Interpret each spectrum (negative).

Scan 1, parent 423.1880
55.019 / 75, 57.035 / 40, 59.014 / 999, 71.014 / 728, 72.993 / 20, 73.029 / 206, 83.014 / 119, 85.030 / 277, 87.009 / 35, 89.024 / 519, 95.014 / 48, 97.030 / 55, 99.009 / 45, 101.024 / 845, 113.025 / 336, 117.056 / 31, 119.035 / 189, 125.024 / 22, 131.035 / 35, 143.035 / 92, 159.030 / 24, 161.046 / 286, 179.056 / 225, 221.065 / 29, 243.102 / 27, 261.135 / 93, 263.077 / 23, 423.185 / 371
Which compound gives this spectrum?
Likely formula C18H32O11 ([M-H]-, ion C18H31O11-). (p = 0.83). CE 27.5.
Peak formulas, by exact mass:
- 423.185 = C18H31O11- (precursor)
- 261.135 = C12H21O6-
- 179.056 = C6H11O6-
- 161.046 = C6H9O5-
- 143.035 = C6H7O4-
- 119.035 = C4H7O4-
- 113.025 = C5H5O3-
- 101.024 = C4H5O3-
- 99.009 = C4H3O3-
- 97.030 = C5H5O2-
- 95.014 = C5H3O2-
- 89.024 = C3H5O3-
- 85.030 = C4H5O2-
- 83.014 = C4H3O2-
- 73.029 = C3H5O2-
- 71.014 = C3H3O2-
- 59.014 = C2H3O2-
- 57.035 = C3H5O-
- 55.019 = C3H3O-

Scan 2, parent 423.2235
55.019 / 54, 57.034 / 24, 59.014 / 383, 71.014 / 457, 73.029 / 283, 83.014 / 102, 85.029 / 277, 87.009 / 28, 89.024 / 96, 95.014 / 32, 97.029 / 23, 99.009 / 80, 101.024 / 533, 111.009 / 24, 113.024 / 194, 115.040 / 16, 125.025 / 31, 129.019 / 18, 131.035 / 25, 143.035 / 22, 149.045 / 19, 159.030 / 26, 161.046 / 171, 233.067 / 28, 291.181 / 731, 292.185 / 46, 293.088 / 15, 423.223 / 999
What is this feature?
Tentatively CCCCCCCCOC1OC(COC2OCC(O)C(O)C2O)C(O)C(O)C1O or a related isomer (C19H36O10, [M-H]-). Likely class: Fatty Acyls. (p = 0.70). CE 27.5.
Peak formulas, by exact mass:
- 423.223 = C19H35O10- (precursor)
- 291.181 = C14H27O6-
- 161.046 = C6H9O5-
- 125.025 = C6H5O3-
- 113.024 = C5H5O3-
- 101.024 = C4H5O3-
- 99.009 = C4H3O3-
- 95.014 = C5H3O2-
- 89.024 = C3H5O3-
- 85.029 = C4H5O2-
- 83.014 = C4H3O2-
- 73.029 = C3H5O2-
- 71.014 = C3H3O2-
- 59.014 = C2H3O2-
- 55.019 = C3H3O-

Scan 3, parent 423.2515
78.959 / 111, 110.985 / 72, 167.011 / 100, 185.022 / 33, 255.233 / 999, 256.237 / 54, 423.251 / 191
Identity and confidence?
Tentatively CCCCCCCCCCCCCCCC(=O)OCC(O)COP(=O)(O)OC or a related isomer (C20H41O7P, [M-H]-). (p = 0.56). CE 27.5.
Peak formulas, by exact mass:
- 423.251 = C20H40O7P- (precursor)
- 255.233 = C16H31O2-
- 167.011 = C4H8O5P-
- 110.985 = CH4O4P-
- 78.959 = O3P-
Chance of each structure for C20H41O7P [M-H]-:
- CCCCCCCCCCCCCCCC(=O)OCC(O)COP(=O)(O)OC 0.56
- CCCCCCCCCCCCCCCC(=O)OC(CO)COP(=O)(O)OC (in silico) 0.04
- (2-methoxy-3-phosphonooxypropyl) hexadecanoate, CCCCCCCCCCCCCCCC(=O)OCC(COP(=O)(O)O)OC 0.04
- none of these 0.36

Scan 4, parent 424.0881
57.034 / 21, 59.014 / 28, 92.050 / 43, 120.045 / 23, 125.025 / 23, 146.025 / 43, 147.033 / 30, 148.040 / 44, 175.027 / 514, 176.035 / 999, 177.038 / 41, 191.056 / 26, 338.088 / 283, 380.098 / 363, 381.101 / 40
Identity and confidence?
Tentatively 6-(Malonyl-GlcO)-I3CO2H, O=C(O)CC(=O)OCC1OC(Oc2ccc3[nH]cc(C(=O)O)c3c2)C(O)C(O)C1O or a related isomer (C18H19NO11, [M-H]-). (p = 0.54). CE 27.5.
Peak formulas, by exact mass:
- 380.098 = C17H18NO9-
- 338.088 = C15H16NO8-
- 176.035 = C9H6NO3-
- 175.027 = C9H5NO3-•
- 148.040 = C8H6NO2-
- 92.050 = C6H6N-

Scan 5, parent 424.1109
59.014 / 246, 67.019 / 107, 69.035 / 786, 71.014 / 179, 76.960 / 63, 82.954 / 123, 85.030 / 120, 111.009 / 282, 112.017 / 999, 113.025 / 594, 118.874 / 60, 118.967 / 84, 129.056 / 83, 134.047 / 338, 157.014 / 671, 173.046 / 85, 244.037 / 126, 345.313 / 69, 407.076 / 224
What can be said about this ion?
Candidate ion formulas, none certain: C16H18N5O9-, score 0.67; C15H22NO13-, score 0.16. The first would be C16H19N5O9 as [M-H]-. If C16H18N5O9-: peaks explained: 244.037 C11H6N3O4-, 173.046 C7H9O5-, 157.014 C6H5O5-, 134.047 C5H4N5-, 129.056 C6H9O3-, 113.025 C5H5O3-, 111.009 C5H3O3-, 85.030 C4H5O2-, 71.014 C3H3O2-, 69.035 C4H5O-, 67.019 C4H3O-, 59.014 C2H3O2-. CE 27.5.

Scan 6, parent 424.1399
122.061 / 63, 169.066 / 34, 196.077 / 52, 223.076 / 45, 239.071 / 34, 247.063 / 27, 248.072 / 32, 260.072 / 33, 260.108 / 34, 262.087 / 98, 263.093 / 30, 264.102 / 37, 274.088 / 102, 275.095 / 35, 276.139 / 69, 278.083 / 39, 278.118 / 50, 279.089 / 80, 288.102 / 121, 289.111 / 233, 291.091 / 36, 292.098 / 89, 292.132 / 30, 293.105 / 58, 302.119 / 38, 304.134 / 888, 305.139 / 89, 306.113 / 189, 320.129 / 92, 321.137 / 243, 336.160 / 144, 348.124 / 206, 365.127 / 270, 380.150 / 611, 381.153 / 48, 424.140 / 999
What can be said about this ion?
Likely formula C23H23NO7 ([M-H]-, ion C23H22NO7-). (p = 0.81). CE 27.5.
Peak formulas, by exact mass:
- 424.140 = C23H22NO7- (precursor)
- 380.150 = C22H22NO5-
- 365.127 = C21H19NO5-•
- 348.124 = C21H18NO4-
- 336.160 = C21H22NO3-
- 321.137 = C20H19NO3-•
- 320.129 = C20H18NO3-
- 306.113 = C19H16NO3-
- 304.134 = C20H18NO2-
- 302.119 = C20H16NO2-
- 292.098 = C18H14NO3-
- 289.111 = C19H15NO2-•
- 288.102 = C19H14NO2-
- 278.118 = C18H16NO2-
- 278.083 = C17H12NO3-
- 276.139 = C19H18NO-
- 274.088 = C18H12NO2-
- 264.102 = C17H14NO2-
- 262.087 = C17H12NO2-
- 223.076 = C15H11O2-
- 196.077 = C13H10NO-
- 122.061 = C7H8NO-

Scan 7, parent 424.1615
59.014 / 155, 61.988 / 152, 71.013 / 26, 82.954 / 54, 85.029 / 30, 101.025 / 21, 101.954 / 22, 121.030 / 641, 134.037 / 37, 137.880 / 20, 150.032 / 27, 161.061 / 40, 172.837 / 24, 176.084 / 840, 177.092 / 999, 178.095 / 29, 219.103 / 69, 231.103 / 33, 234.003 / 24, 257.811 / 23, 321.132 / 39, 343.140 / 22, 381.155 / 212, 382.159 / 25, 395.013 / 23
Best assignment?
Neutral losses: HNCO to 381.155. Candidate ion formulas, none certain: C20H26NO9-, score 0.89. If C20H26NO9-: peaks explained: 381.155 C19H25O8-, 219.103 C13H15O3-, 177.092 C11H13O2-, 161.061 C10H9O2-, 121.030 C7H5O2-, 59.014 C2H3O2-. CE 27.5.

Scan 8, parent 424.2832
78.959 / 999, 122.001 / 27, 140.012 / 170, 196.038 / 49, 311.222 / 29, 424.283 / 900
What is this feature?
A weak lead: LPE O-15:0, C20H44NO6P, [M-H]-. (p = 0.57). CE 27.5.
Peak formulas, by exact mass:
- 424.283 = C20H43NO6P- (precursor)
- 196.038 = C5H11NO5P-
- 140.012 = C2H7NO4P-
- 78.959 = O3P-

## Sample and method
Study organism: Stemona japonica
Mass spectrometer: Q Exactive
Data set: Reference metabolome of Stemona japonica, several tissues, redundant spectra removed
